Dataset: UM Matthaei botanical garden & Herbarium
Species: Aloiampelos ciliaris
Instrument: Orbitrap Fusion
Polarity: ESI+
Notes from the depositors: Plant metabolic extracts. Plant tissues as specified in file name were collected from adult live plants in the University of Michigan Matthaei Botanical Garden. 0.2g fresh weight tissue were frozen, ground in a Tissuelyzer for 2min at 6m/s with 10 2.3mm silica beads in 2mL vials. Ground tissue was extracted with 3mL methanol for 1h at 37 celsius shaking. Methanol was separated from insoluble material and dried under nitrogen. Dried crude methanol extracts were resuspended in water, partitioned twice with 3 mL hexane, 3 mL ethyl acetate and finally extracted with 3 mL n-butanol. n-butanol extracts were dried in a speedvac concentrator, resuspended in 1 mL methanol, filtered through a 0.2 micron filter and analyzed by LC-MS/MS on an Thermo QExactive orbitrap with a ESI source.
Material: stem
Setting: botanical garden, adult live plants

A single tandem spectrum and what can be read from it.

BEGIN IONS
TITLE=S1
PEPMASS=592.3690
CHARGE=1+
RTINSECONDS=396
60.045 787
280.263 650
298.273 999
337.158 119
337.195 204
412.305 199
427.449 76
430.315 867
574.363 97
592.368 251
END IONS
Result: Neutral losses: C6H10O5 to 430.315, C6H12O6 to 412.305. Small ions: 60.045 C2H6NO+.
